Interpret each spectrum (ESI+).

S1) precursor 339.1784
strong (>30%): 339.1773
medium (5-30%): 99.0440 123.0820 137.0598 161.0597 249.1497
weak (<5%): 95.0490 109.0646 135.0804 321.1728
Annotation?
Unknown. tR 142 s.

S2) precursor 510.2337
strong (>30%): 153.1274 [C10H17O+] 211.0752 [C14H11O2+] 237.0906 [C16H13O2+] 253.0894 277.1215 [C19H17O2+] 295.1318 313.1424 [C19H21O4+ loss of C6H15NO6]
medium (5-30%): 85.0284 [C4H5O2+] 151.0389 [C8H7O3+] 296.1357
What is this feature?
The ion is C25H36NO10+. (p = 1.00). tR 139 s.

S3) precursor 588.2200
strong (>30%): 193.0860 [C11H13O3+] 211.0964 [C11H15O4+]
medium (5-30%): 131.0492 [C9H7O+] 163.0752 [C10H11O2+] 167.0702 [C9H11O3+] 179.0702 [C10H11O3+] 181.0495 [C9H9O4+] 194.0894 207.1014 [C12H15O3+] 212.0998
Which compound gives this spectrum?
Tentative composition C24H39NNaO14+. This ion alone may not settle the call. (p = 0.59). tR 132 s.

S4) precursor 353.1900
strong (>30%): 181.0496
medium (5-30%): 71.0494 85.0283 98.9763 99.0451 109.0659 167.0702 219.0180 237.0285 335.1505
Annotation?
Fragments with one fitting formula: 109.0659 C7H9O+, 99.0451 C5H7O2+, 85.0283 C4H5O2+. tR 136 s.

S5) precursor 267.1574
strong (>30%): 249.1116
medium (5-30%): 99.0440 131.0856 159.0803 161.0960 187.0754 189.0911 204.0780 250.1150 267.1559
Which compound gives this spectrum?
Tentative composition C13H24NaO4+. This ion alone may not settle the call. Much of the strong signal is not assigned to this ion. tR 141 s.

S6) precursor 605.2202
strong (>30%): 605.2202 [precursor]
medium (5-30%): 181.0521 185.0449 [C8H9O5+] 189.0523 [C9H10NaO3+] 443.1669 [C22H28NaO8+ loss of C6H10O5]
weak (<5%): 137.0613 167.0715 [C9H11O3+] 181.0874 [C10H13O3+] 249.1150 442.1650
Annotation?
Tentative composition C28H38NaO13+. (p = 0.83). tR 146 s.
Candidates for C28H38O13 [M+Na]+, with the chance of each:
- 5,5'-Dimethoxylariciresinol 4-O-glucoside, COc1cc(CC2COC(c3cc(OC)c(OC4OC(CO)C(O)C(O)C4O)c(OC)c3)C2CO)cc(OC)c1O 26%
- Tortoside B (Manglieside E), COc1cc(C2OCC(Cc3cc(OC)c(OC4OC(CO)C(O)C(O)C4O)c(OC)c3)C2CO)cc(OC)c1O 10%
- something else 64%

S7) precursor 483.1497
strong (>30%): 181.0495 [C9H9O4+]
medium (5-30%): 85.0284 [C4H5O2+] 135.1169 [C10H15+] 137.0597 [C8H9O2+] 151.0389 [C8H7O3+] 153.1273 [C10H17O+] 154.1306 182.0529 231.0648 [C13H11O4+]
weak (<5%): 81.0699 [C6H9+]
What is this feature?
Tentatively 4-Hydroxy-2-methoxyphenol 1-O-(6-O-syringoyl)glucoside, COc1cc(O)ccc1OC1OC(COC(=O)c2cc(OC)c(O)c(OC)c2)C(O)C(O)C1O or a related isomer (C22H26O12, [M+H]+). Likely class: Tannins. (p = 0.51). tR 145 s.
Candidates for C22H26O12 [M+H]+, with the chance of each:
- COc1cc(OC2OC(COC(=O)c3cc(OC)c(O)c(OC)c3)C(O)C(O)C2O)ccc1O 13%
- 4-Hydroxy-2-methoxyphenol 1-O-(6-O-syringoyl)glucoside, COc1cc(O)ccc1OC1OC(COC(=O)c2cc(OC)c(O)c(OC)c2)C(O)C(O)C1O 7%
- something else 80%

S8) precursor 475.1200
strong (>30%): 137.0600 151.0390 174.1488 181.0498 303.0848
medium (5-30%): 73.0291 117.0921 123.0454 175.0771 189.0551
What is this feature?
Fragments with one fitting formula: 117.0921 C6H13O2+, 73.0291 C3H5O2+. tR 146 s.

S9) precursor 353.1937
strong (>30%): 353.1931 [precursor]
weak (<5%): 71.0493 [C4H7O+] 85.0284 [C4H5O2+] 95.0500 [C6H7O+] 99.0439 [C5H7O2+] 123.0440 [C7H7O2+] 123.0818 [C8H11O+] 125.0975 335.1498 335.1884
What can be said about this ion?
Tentative composition C17H30NaO6+. This spectrum alone may not be enough to confirm it. (p = 0.63). tR 147 s.

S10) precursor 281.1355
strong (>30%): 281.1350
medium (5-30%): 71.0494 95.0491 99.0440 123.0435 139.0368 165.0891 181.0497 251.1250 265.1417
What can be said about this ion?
Losses from the precursor: CH2O to 251.1250. tR 137 s.

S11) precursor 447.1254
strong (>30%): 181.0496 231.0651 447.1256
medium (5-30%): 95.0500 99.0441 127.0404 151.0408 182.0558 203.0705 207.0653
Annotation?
Tentative formulas, best first: C20H22F3O8+, score 0.08. tR 143 s.

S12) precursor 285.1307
strong (>30%): 57.0339 [C3H5O+] 99.0440 [C5H7O2+ loss of C9H14O4] 285.1305 [precursor]
medium (5-30%): 101.0597 [C5H9O2+ loss of C9H12O4] 123.0805 [C8H11O+ loss of C6H10O5] 125.0596 [C7H9O2+ loss of C7H12O4] 211.0962 [C11H15O4+ loss of C3H6O2] 233.1174 251.1274 269.1373
Identity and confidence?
Tentative composition C14H21O6+. This ion alone may not settle the call. (p = 0.66). tR 145 s.

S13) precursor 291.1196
strong (>30%): 173.1173 [C9H17O3+ loss of C2H2N2O4] 291.1195 [precursor]
medium (5-30%): 67.0545 [C5H7+] 109.1012 [C8H13+ loss of C3H6N2O7] 155.1066 [C9H15O2+ loss of C2H4N2O5] 275.1479
weak (<5%): 95.0853 [C7H11+ loss of C4H8N2O7] 99.0439 [C5H7O2+ loss of C6H12N2O5] 151.0752 [C9H11O2+ loss of C2H8N2O5] 229.1431
What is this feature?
Tentative composition C11H19N2O7+. This spectrum alone may not be enough to confirm it. (p = 0.53). tR 138 s.
Candidates, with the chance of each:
- Chrysopine, NC(=O)CCC1NCC2(OCC(O)C(O)C2O)OC1=O as [M+H]+ 11%
- NC(=O)CCC(NCC(=O)C(O)C(O)C(O)CO)C(=O)O as [M+H-H2O]+ 10%
- something else 79%

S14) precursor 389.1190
strong (>30%): 149.0233 [C8H5O3+] 192.0393 389.1190 [precursor]
medium (5-30%): 95.0500 [C6H7O+] 99.0439 [C5H7O2+] 137.0599 [C8H9O2+] 151.0393 [C8H7O3+] 167.0341 [C8H7O4+] 193.0466 [C8H10NaO4+ loss of C10H12O4] 219.1017 [C13H15O3+ loss of C5H7NaO5]
Which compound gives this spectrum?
C18H22NaO8+; most likely C18H22O8 as [M+Na]+. No structure assigned. (p = 0.89). tR 149 s.

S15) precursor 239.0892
strong (>30%): 239.0887 [precursor]
medium (5-30%): 95.0491 [C6H7O+ loss of C4H9NaO4] 99.0440 [C5H7O2+ loss of C5H9NaO3] 109.0648 [C7H9O+ loss of C3H7NaO4] 123.0804 [C8H11O+ loss of C2H5NaO4] 135.0806 [C9H11O+ loss of CH5NaO4] 194.9465 217.0746
weak (<5%): 95.0855 [C7H11+ loss of C3H5NaO5] 179.1068
What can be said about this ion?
C10H16NaO5+; most likely C10H16O5 as [M+Na]+. No structure assigned. (p = 0.81). tR 133 s.

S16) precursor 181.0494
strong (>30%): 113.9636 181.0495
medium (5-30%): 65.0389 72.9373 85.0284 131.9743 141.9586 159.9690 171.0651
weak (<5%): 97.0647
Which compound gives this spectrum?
The ion is C9H9O4+. tR 145 s.

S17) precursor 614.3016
strong (>30%): 121.0649 [C8H9O+] 181.0495 [C9H9O4+] 217.1222 [C14H17O2+] 235.1326 [C14H19O3+] 253.1430 [C14H21O4+]
medium (5-30%): 85.0284 [C4H5O2+] 167.0703 [C9H11O3+] 211.1330 [C12H19O3+] 254.1465 289.1637 [C14H25O6+]
What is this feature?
Tentatively CC(CC=CCC(C)C(CC(=O)O)OC1OC(COC2OC(C)C(O)C(O)C2O)C(O)C(O)C1O)C(O)CC(=O)O or a related isomer (C26H44O15, [M+NH4]+). (p = 0.51). tR 142 s.
Candidates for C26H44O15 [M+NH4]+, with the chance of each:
- CC(CC=CCC(C)C(CC(=O)O)OC1OC(COC2OC(C)C(O)C(O)C2O)C(O)C(O)C1O)C(O)CC(=O)O 12%
- something else 88%

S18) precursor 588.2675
strong (>30%): 193.0860 [C11H13O3+] 211.0964 [C11H15O4+]
medium (5-30%): 131.0492 [C9H7O+] 163.0751 [C10H11O2+] 167.0703 [C9H11O3+] 181.0494 [C9H9O4+] 194.0924 212.0998 249.1119 [C14H17O4+]
weak (<5%): 179.0706 [C10H11O3+]
Identity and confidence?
Tentatively COc1cc(C(O)C(CO)Oc2c(OC)cc(CCCO)cc2OC)ccc1OC1OC(CO)C(O)C(O)C1O or a related isomer (C27H38O13, [M+NH4]+). Likely class: Lignan glycosides. (p = 0.52). tR 135 s.

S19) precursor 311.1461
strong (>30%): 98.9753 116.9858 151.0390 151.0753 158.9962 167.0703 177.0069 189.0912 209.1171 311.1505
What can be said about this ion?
No annotation. tR 133 s.

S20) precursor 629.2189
strong (>30%): 181.0494 [C9H9O4+] 205.0471 [C9H10NaO4+]
medium (5-30%): 137.0616 141.0565 151.0409 206.0535 219.0670 [C12H11O4+] 249.1154 629.2241 [precursor]
weak (<5%): 182.0553
Best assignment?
Tentative composition C30H38NaO13+. (p = 0.51). tR 143 s.

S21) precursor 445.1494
strong (>30%): 445.1515 [precursor]
medium (5-30%): 218.0553 248.0650 415.1369 [C20H24NaO8+ loss of CH2O]
weak (<5%): 89.0596 [C4H9O2+] 123.0442 [C7H7O2+] 133.0871 [C6H13O3+] 181.0511 [C9H9O4+] 249.0723 [C11H14NaO5+ loss of C10H12O4] 416.1435
What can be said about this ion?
Tentative composition C21H26NaO9+. May be an in-source fragment. (p = 0.82). tR 140 s.

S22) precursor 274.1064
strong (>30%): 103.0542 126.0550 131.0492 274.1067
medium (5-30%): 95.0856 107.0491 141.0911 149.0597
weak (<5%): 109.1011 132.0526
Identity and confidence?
Fragments with one fitting formula: 109.1011 C8H13+, 103.0542 C8H7+, 95.0856 C7H11+. tR 131 s.

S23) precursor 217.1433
strong (>30%): 55.0547 [C4H7+ loss of C7H14O4] 79.0543 [C6H7+ loss of C5H14O4] 97.1012 [C7H13+ loss of C4H8O4] 107.0855 [C8H11+ loss of C3H10O4] 125.0961 194.9437 217.1432 [precursor]
medium (5-30%): 57.0339 [C3H5O+ loss of C8H16O3] 83.0855 [C6H11+ loss of C5H10O4] 189.0915
Best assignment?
A weak lead: MG 8:0;O, C11H22O5, [M+H-H2O]+. (p = 0.73). tR 131 s.

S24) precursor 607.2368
strong (>30%): 189.0522 [C9H10NaO3+] 445.1833 [C22H30NaO8+ loss of C6H10O5] 607.2365 [precursor]
medium (5-30%): 151.0409 179.0730 181.0497 [C9H9O4+] 190.0615 291.1194 444.1835 446.1949
Best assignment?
Tentatively COc1cc(CC(CO)C(CO)Cc2cc(OC)c(OC3OC(CO)C(O)C(O)C3O)c(OC)c2)cc(OC)c1O or a related isomer (C28H40O13, [M+Na]+). (p = 0.51). tR 137 s.
Candidates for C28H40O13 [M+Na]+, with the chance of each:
- COc1cc(CC(CO)C(CO)Cc2cc(OC)c(OC3OC(CO)C(O)C(O)C3O)c(OC)c2)cc(OC)c1O 24%
- COc1cc(CC(CO)C(COC2OC(CO)C(O)C(O)C2O)Cc2cc(OC)c(O)c(OC)c2)cc(OC)c1O 8%
- COCC(Cc1cc(OC)c(O)c(OC)c1)C(COC1OC(CO)C(O)C(O)C1O)Cc1cc(O)c(O)c(OC)c1 7%
- something else 61%

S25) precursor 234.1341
strong (>30%): 155.0702 [C8H11O3+ loss of C2H9NO2] 173.0809 [C8H13O4+ loss of C2H7NO] 217.1068 [C10H17O5+ loss of NH3]
medium (5-30%): 89.0595 [C4H9O2+ loss of C6H11NO3] 111.0440 [C6H7O2+ loss of C4H13NO3] 129.0546 [C6H9O3+ loss of C4H11NO2] 199.0967 [C10H15O4+ loss of H2O + NH3] 218.1102
weak (<5%): 101.0597 [C5H9O2+ loss of C5H11NO3] 174.0844
Best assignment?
Tentative composition C10H20NO5+. A better scan would help confirm this. (p = 0.90). tR 135 s.

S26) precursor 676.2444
strong (>30%): 151.0390 [C8H7O3+]
medium (5-30%): 152.0424 169.0495 [C8H9O4+] 181.0496 [C9H9O4+] 185.0810 [C9H13O4+] 295.0798 [C14H15O7+] 313.0911 [C14H17O8+]
weak (<5%): 81.0342 85.0285 153.0546 [C8H9O3+]
Annotation?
C29H42NO17+; most likely C29H38O17 as [M+NH4]+. No structure assigned. (p = 0.89). tR 137 s.

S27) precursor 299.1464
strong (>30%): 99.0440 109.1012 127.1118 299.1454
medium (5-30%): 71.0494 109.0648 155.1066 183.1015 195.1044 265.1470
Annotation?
Fragments with one fitting formula: 109.1012 C8H13+. tR 141 s.

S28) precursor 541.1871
strong (>30%): 219.1015 [C13H15O3+]
medium (5-30%): 85.0284 [C4H5O2+] 137.0599 [C8H9O2+] 151.0755 [C9H11O2+] 163.0752 [C10H11O2+] 179.0729 181.0496 [C9H9O4+] 189.0909 [C12H13O2+] 220.1050 541.1893 [precursor]
Best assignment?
C23H34NaO13+; most likely C23H34O13 as [M+Na]+. No structure assigned. A better scan would help confirm this. (p = 0.92). tR 137 s.

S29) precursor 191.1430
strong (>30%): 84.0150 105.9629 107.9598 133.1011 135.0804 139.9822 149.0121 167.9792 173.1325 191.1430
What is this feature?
The ion is C13H19O+. Much of the strong signal is not assigned to this ion. tR 150 s.

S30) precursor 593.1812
strong (>30%): 137.0599 [C8H9O2+]
medium (5-30%): 123.0453 [C7H7O2+] 138.0649 189.0551 [C11H9O3+] 205.0504 [C11H9O4+] 232.0746 234.0857 250.0847 251.0920 [C13H15O5+] 351.1098 [C17H19O8+]
Best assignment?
C26H34NaO14+; most likely C26H34O14 as [M+Na]+. No structure assigned. A better scan would help confirm this. (p = 0.75). tR 132 s.

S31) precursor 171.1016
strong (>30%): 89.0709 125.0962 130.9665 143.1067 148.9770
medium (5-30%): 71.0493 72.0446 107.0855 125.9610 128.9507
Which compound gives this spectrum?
Tentative composition C9H15O3+. This ion alone may not settle the call. Much of the strong signal is not assigned to this ion. tR 131 s.

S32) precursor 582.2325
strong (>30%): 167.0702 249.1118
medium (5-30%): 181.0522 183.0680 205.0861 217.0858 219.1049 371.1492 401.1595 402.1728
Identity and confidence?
Losses from the precursor: C6H12O6 to 402.1728. tR 136 s.

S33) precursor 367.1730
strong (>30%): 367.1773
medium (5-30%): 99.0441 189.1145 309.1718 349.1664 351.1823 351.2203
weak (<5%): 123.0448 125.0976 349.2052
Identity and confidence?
Unassigned. tR 133 s.

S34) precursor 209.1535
strong (>30%): 71.0493 [C4H7O+ loss of C9H14O] 99.0439 [C5H7O2+ loss of C8H14] 109.1011 [C8H13+ loss of C5H8O2] 123.0804 [C8H11O+ loss of C5H10O] 133.1012 [C10H13+ loss of C3H8O2] 151.1117 [C10H15O+ loss of C3H6O] 209.1535 [precursor]
medium (5-30%): 93.0698 [C7H9+ loss of C6H12O2] 107.0854 [C8H11+ loss of C5H10O2] 149.1324 [C11H17+ loss of C2H4O2]
What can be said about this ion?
C13H21O2+; most likely C13H20O2 as [M+H]+. No structure assigned. (p = 0.80). tR 150 s.
Candidates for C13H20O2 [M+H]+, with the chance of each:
- CC(=O)C=CC12OC1(C)CCCC2(C)C 22%
- 3,5,5-trimethyl-4-(3-oxobutyl)cyclohex-2-en-1-one, CC(=O)CCC1C(C)=CC(=O)CC1(C)C 9%
- something else 69%

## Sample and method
Organism or sample type: Homo sapiens
Acquired on: Q Exactive
Preparation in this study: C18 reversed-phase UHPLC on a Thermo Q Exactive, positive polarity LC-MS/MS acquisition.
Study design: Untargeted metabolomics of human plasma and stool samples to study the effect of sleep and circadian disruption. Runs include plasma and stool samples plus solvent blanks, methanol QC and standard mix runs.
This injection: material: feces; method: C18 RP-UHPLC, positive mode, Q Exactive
Dataset: ONR HumanStudy
